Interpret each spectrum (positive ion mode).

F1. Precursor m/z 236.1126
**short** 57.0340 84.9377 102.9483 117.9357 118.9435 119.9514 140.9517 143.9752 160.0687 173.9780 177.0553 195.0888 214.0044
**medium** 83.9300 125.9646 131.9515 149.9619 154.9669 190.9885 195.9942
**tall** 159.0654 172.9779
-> Ion formula C9H18NO6+; adduct and structure open. Some main peaks are unassigned, so the spectrum may be mixed. RT 3.9 min.

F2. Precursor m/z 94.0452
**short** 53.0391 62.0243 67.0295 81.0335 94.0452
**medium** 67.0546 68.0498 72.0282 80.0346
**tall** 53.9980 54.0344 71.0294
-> Formula: undetermined. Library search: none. RT 4.0 min.

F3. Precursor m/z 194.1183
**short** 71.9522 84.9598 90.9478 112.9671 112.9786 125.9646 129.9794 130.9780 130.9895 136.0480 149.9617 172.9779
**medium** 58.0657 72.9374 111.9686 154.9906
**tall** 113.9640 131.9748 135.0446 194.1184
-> Ion formula probably C11H16NO2+. This scan alone may not settle the call. Some main peaks are unassigned, so the spectrum may be mixed. RT 3.9 min.

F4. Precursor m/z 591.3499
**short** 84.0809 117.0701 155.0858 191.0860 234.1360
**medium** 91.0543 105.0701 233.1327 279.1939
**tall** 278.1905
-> Small ions: 117.0701 C9H9+, 105.0701 C8H9+, 91.0543 C7H7+. Tentative formulas, best first: C29H55N2O6S2+, score 0.10. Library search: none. RT 3.7 min.

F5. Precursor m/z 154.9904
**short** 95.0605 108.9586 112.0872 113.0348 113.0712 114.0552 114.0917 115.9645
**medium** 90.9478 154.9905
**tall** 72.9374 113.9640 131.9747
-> Reads as inorganic or metal-containing ion. (p = 0.80). RT 4.0 min.

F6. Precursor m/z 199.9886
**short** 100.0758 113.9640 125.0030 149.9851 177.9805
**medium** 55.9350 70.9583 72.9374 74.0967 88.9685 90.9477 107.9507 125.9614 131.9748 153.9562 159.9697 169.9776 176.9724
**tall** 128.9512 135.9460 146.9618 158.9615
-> Reads as inorganic or metal-containing ion. (p = 0.80). RT 3.9 min.

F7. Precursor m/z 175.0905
**short** 72.0811 [C4H10N+] 81.0337 [C5H5O+ loss of C2H10N2S] 86.0062 [C3H4NS+ loss of C4H11NO] 116.0710 128.9512 131.0862 134.0607 136.0624 146.9619
**medium** 84.9599 92.9005 92.9498 106.9922 125.0031 130.0658 133.9275 135.0444 151.9377 158.0031 175.0877
**tall** 88.0217 [C3H6NS+ loss of C4H9NO] 130.0327 [C5H8NOS+ loss of C2H7N]
-> Ion formula probably C7H15N2OS+. Possibly formed in the source. (p = 0.51). RT 3.6 min.

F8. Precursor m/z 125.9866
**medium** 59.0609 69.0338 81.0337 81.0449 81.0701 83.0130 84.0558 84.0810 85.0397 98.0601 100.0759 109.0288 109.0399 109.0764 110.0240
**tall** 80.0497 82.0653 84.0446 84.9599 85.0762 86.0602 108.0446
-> Formula: undetermined. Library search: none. RT 4.1 min.

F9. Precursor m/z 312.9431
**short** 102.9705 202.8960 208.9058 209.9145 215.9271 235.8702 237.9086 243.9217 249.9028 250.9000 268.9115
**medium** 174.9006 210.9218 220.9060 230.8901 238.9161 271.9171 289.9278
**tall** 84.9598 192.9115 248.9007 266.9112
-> Reads as inorganic or metal-containing ion. (p = 0.80). RT 4.1 min.

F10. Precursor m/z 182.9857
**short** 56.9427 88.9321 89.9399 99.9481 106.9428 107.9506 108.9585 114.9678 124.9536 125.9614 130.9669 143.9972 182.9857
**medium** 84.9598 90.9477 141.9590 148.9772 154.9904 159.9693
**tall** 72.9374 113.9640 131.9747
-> Reads as inorganic or metal-containing ion. (p = 0.80). RT 3.8 min.

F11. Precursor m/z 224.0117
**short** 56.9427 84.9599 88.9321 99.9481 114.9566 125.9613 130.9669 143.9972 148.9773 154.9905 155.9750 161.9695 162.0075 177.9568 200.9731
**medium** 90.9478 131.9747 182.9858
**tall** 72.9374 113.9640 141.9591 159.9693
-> Reads as inorganic or metal-containing ion. (p = 0.80). RT 3.6 min.

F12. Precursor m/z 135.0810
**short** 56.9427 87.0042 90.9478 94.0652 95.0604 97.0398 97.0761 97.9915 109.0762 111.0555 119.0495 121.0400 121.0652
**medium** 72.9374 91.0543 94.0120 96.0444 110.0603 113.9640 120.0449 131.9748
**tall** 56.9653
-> Ion formula probably C9H11O+. This scan alone may not settle the call. Some main peaks are unassigned, so the spectrum may be mixed. RT 4.0 min.

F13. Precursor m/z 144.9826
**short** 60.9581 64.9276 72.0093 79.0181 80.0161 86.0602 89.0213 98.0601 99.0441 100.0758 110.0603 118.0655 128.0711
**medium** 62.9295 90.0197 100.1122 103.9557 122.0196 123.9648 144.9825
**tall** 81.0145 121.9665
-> Reads as inorganic or metal-containing ion. This scan alone may not settle the call. (p = 0.78). RT 3.7 min.

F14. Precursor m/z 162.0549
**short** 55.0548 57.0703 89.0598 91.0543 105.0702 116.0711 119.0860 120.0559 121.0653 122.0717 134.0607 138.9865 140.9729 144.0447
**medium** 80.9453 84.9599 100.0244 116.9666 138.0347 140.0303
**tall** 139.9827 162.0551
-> C9H8NO2+; most likely C9H7NO2 as [M+H]+. No structure assigned. RT 3.9 min.

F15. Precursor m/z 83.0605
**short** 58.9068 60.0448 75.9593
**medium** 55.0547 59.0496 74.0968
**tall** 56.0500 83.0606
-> Tentatively Fomepizole, Cc1cn[nH]c1 (C4H6N2, [M+H]+). RT 3.8 min.

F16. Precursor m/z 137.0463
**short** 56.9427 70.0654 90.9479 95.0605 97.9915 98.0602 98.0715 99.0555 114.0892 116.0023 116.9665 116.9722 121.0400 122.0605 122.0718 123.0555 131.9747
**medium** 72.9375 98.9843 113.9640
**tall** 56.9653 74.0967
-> Ion formula probably C5H5N4O+. This scan alone may not settle the call. Some main peaks are unassigned, so the spectrum may be mixed. RT 3.8 min.

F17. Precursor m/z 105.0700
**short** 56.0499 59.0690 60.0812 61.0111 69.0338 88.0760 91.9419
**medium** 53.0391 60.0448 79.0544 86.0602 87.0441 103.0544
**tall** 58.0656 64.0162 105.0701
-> Ion formula probably C8H9+. Possibly formed in the source. RT 3.7 min.

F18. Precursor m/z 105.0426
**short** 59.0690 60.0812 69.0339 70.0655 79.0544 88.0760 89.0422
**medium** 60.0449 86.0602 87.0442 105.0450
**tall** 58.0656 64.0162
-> Ion formula C4H6N2Na+; adduct and structure open. Another ion of the same compound would help confirm this. Some main peaks are unassigned, so the spectrum may be mixed. RT 4.1 min.

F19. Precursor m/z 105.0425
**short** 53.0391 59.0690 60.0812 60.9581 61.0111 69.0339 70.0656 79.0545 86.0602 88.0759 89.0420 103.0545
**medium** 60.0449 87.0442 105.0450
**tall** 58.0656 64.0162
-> Ion formula C4H6N2Na+; adduct and structure open. Another ion of the same compound would help confirm this. Some main peaks are unassigned, so the spectrum may be mixed. RT 3.8 min.

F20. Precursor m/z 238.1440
**short** 109.0651 136.1127 [C9H14N+] 137.0967 [C9H13O+]
**medium** 179.1264
**tall** 178.1231 [C11H16NO+ loss of C2H4O2] 238.1440 [precursor]
-> C13H20NO3+; most likely C13H19NO3 as [M+H]+. No structure assigned. (p = 0.85). RT 4.0 min.

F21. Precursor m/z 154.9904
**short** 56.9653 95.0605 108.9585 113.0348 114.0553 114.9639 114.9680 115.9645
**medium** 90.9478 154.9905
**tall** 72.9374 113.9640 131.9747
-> Reads as inorganic or metal-containing ion. (p = 0.80). RT 3.7 min.

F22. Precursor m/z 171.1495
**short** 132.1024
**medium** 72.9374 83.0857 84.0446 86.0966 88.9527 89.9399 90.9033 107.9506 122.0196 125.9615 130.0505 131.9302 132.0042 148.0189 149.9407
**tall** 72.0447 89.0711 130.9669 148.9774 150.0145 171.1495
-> Ion formula C9H19N2O+; adduct and structure open. Some main peaks are unassigned, so the spectrum may be mixed. RT 4.0 min.

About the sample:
Mass spectrometer: Q-Exactive
Run type: blank
Data set: assorted dataset
Repository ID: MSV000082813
